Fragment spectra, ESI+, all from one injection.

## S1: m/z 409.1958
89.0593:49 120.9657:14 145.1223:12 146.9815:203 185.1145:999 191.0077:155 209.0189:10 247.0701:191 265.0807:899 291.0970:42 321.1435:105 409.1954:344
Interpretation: Tentatively bis[2-(2-butoxyethoxy)ethyl] hydrogen phosphate, CCCCOCCOCCOP(=O)(O)OCCOCCOCCCC (C16H35O8P, [M+Na]+). Retention time: 820 s.
Structure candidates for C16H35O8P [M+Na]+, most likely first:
  bis[2-(2-butoxyethoxy)ethyl] hydrogen phosphate, CCCCOCCOCCOP(=O)(O)OCCOCCOCCCC, p=0.69
  not listed, p=0.31
Peaks:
  409.1954 = precursor
  321.1435 = C12H27NaO6P+ (loss of C4H8O2)
  291.0970 = C10H21NaO6P+ (loss of C6H14O2)
  265.0807 = C8H19NaO6P+ (loss of C8H16O2)
  247.0701 = C8H17NaO5P+ (loss of C8H18O3)
  191.0077 = C4H9NaO5P+
  185.1145 = C8H18NaO3+
  146.9815 = C2H5NaO4P+
  89.0593 = C4H9O2+

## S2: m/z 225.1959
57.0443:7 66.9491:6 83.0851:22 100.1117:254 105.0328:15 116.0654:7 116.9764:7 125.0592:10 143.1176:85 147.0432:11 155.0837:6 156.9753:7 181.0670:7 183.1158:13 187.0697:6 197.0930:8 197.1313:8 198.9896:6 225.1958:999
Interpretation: Likely Dicyclohexylurea, O=C(NC1CCCCC1)NC1CCCCC1 (C13H24N2O, [M+H]+). A better scan would help confirm this. Retention time: 821 s.
Structure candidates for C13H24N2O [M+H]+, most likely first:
  Dicyclohexylurea, O=C(NC1CCCCC1)NC1CCCCC1, p=0.79
  not listed, p=0.21
Peaks:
  225.1958 = precursor
  143.1176 = C7H15N2O+ (*NC(=O)NC1CCCCC1)
  105.0328 = C7H5O+ (loss of C6H20N2)
  100.1117 = C6H14N+ (*NC1CCCCC1)
  83.0851 = C6H11+ (*C1CCCCC1)

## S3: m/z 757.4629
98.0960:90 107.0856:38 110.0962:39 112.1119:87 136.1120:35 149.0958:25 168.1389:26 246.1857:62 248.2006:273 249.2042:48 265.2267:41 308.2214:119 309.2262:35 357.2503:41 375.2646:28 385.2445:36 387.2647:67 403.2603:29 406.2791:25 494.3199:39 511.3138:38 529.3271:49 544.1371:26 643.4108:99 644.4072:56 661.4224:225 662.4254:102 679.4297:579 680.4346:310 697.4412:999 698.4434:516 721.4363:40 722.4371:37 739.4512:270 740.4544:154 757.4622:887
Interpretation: Tentative composition C42H65N2O10+. A better scan would help confirm this. Retention time: 821 s.
Peaks:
  757.4622 = precursor
  739.4512 = C42H63N2O9+ (loss of H2O)
  697.4412 = C40H61N2O8+ (loss of C2H4O2)
  680.4346 = C37H62NO10+ (loss of C5H3N)
  679.4297 = C40H59N2O7+ (loss of C2H6O3)
  643.4108 = C40H55N2O5+ (loss of C2H10O5)
  529.3271 = C30H45N2O6+
  387.2647 = C23H35N2O3+
  308.2214 = C18H30NO3+
  265.2267 = C16H29N2O+
  248.2006 = C16H26NO+
  246.1857 = C16H24NO+
  112.1119 = C7H14N+
  98.0960 = C6H12N+

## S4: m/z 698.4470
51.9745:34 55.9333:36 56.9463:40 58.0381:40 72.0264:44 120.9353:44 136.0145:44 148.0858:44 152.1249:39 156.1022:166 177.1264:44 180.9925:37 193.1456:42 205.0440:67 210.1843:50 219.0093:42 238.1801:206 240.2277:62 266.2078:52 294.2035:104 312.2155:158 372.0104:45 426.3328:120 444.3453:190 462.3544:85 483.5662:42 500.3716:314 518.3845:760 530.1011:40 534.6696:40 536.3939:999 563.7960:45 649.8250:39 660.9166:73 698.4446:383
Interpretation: Precursor loses C6H10O5 to 536.3939, C6H12O6 to 518.3845. Ranked ion formulas (unconfirmed): C37H64NO11+, score 0.66. Assuming C37H64NO11+: peaks explained: 536.3939 C31H54NO6+, 518.3845 C31H52NO5+, 500.3716 C31H50NO4+, 444.3453 C28H46NO3+, 312.2155 C17H30NO4+, 238.1801 C14H24NO2+, 210.1843 C13H24NO+, 177.1264 C12H17O+, 156.1022 C8H14NO2+. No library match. Retention time: 827 s.

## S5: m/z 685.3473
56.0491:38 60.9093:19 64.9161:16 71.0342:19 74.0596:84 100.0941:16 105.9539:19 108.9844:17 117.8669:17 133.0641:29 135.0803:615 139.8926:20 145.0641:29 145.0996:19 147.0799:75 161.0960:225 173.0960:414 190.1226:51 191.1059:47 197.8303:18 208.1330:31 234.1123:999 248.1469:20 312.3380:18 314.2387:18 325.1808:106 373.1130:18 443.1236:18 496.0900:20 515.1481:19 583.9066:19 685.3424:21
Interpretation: Tentative composition C40H49N2O8+. Retention time: 835 s.
Peaks:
  685.3424 = precursor
  234.1123 = C13H16NO3+
  191.1059 = C12H15O2+
  190.1226 = C12H16NO+
  173.0960 = C12H13O+
  161.0960 = C11H13O+
  147.0799 = C10H11O+
  135.0803 = C9H11O+
  74.0596 = C3H8NO+

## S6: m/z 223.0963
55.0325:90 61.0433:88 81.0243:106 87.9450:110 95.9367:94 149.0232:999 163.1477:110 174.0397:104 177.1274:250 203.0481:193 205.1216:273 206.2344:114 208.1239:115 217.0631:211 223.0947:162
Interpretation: Likely formula C12H14O4 ([M+H]+, ion C12H15O4+). Retention time: 840 s.

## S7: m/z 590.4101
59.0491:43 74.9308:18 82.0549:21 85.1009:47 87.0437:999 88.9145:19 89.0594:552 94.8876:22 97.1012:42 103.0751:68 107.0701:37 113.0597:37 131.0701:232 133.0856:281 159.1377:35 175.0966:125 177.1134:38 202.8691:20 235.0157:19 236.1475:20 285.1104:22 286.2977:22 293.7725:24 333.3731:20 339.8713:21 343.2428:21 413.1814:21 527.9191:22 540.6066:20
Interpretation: Tentative composition C27H60NO12+. Retention time: 843 s.
Peaks:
  175.0966 = C8H15O4+
  133.0856 = C6H13O3+
  131.0701 = C6H11O3+
  103.0751 = C5H11O2+
  97.1012 = C7H13+
  89.0594 = C4H9O2+
  87.0437 = C4H7O2+
  85.1009 = C6H13+
  59.0491 = C3H7O+

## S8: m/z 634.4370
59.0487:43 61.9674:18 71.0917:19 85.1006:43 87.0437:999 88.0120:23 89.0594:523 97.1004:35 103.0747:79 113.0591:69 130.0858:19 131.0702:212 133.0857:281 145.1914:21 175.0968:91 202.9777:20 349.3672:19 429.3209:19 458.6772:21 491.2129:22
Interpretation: Tentative composition C29H64NO13+. Class: Organooxygen compounds. Retention time: 850 s.
Structure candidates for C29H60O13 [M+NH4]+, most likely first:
  CCCCCOCCOCCOCCOCCOCCOCCOCCOCCOCCOCCOCCOCCO, p=0.45
  CCC(C)COCCOCCOCCOCCOCCOCCOCCOCCOCCOCCOCCOCCO, p=0.05
  not listed, p=0.50
Peaks:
  175.0968 = C8H15O4+
  133.0857 = C6H13O3+
  131.0702 = C6H11O3+
  113.0591 = C6H9O2+
  103.0747 = C5H11O2+
  89.0594 = C4H9O2+
  87.0437 = C4H7O2+
  85.1006 = C6H13+
  59.0487 = C3H7O+

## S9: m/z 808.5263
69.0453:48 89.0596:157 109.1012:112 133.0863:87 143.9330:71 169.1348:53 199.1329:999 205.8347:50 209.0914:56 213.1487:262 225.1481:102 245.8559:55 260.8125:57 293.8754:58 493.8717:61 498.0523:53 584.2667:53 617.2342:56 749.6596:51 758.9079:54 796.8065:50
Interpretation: Tentative composition C50H70N3O6+. This ion alone may not settle the call. Retention time: 852 s.
Peaks:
  225.1481 = C13H21O3+
  213.1487 = C12H21O3+
  209.0914 = C10H13N2O3+
  199.1329 = C11H19O3+
  109.1012 = C8H13+
  69.0453 = C3H5N2+

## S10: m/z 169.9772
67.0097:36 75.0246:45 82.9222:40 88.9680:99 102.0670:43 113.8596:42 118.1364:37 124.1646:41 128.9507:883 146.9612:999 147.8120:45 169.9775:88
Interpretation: Likely inorganic or metal-containing ion. Retention time: 855 s.

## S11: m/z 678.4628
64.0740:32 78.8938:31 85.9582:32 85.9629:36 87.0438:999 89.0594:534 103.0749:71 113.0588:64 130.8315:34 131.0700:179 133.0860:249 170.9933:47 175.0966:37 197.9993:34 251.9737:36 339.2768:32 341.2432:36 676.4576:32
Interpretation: By mass alone: 133.0860 C6H13O3+, 131.0700 C6H11O3+, 103.0749 C5H11O2+, 89.0594 C4H9O2+, 87.0438 C4H7O2+. Formula: undetermined. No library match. Retention time: 858 s.

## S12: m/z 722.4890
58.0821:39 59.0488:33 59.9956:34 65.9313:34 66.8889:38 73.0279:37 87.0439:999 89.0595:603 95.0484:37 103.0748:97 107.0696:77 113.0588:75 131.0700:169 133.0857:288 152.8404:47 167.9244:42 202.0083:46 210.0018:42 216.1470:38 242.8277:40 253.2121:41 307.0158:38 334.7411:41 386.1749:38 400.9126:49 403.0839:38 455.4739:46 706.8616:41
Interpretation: By mass alone: 133.0857 C6H13O3+, 131.0700 C6H11O3+, 107.0696 C4H11O3+, 103.0748 C5H11O2+, 89.0595 C4H9O2+, 87.0439 C4H7O2+. Formula: undetermined. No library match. Retention time: 863 s.

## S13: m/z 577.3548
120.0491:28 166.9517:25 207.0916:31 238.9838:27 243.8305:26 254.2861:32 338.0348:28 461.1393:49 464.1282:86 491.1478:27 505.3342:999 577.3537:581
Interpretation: Likely formula C27H54O11 ([M+Na]+, ion C27H54NaO11+). A better scan would help confirm this. Retention time: 867 s.
Structure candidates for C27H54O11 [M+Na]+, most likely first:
  CC(O)COC(C)COC(C)COC(C)COC(C)COC(C)COC(C)COC(C)COCCC(=O)O, p=0.23
  CCCCCCCCOCCOCCOCCOCCOCCOCCOCCOCCOCCC(=O)O, p=0.22
  not listed, p=0.55
Peaks:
  577.3537 = precursor
  505.3342 = C24H50NaO9+ (loss of C3H4O2)

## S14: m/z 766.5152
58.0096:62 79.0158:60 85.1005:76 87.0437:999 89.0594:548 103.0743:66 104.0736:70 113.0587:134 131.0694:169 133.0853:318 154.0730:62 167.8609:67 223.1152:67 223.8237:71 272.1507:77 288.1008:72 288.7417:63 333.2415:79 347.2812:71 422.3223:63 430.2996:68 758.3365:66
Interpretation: By mass alone: 133.0853 C6H13O3+, 89.0594 C4H9O2+, 87.0437 C4H7O2+, 85.1005 C6H13+. Formula: undetermined. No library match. Retention time: 869 s.

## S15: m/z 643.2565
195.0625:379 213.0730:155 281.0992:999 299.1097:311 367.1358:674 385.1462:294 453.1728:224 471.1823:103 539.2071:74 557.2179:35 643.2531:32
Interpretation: Likely CC(O)CC(=O)OC(C)CC(=O)OC(C)CC(=O)OC(C)CC(=O)OC(C)CC(=O)OC(C)CC(=O)OC(C)CC(=O)O (C28H44O15, [M+Na]+). Retention time: 877 s.
Structure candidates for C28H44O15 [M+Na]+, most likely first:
  CC(O)CC(=O)OC(C)CC(=O)OC(C)CC(=O)OC(C)CC(=O)OC(C)CC(=O)OC(C)CC(=O)OC(C)CC(=O)O, p=0.80
  not listed, p=0.20
Peaks:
  643.2531 = precursor
  471.1823 = C20H32NaO11+ (loss of C8H12O4)
  453.1728 = C20H30NaO10+ (loss of C8H14O5)
  385.1462 = C16H26NaO9+
  367.1358 = C16H24NaO8+
  299.1097 = C12H20NaO7+
  281.0992 = C12H18NaO6+
  213.0730 = C8H14NaO5+
  195.0625 = C8H12NaO4+

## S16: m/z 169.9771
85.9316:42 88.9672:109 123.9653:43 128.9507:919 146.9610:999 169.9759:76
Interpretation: Likely inorganic or metal-containing ion. Retention time: 881 s.

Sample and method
Source given for the study: environmental samples
Instrument: Q Exactive
Preparation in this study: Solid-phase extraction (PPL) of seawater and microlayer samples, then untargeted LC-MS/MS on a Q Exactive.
Setting: seaspray mesocosm
Extract: solid-phase extraction (PPL)
Material: sea surface microlayer
Data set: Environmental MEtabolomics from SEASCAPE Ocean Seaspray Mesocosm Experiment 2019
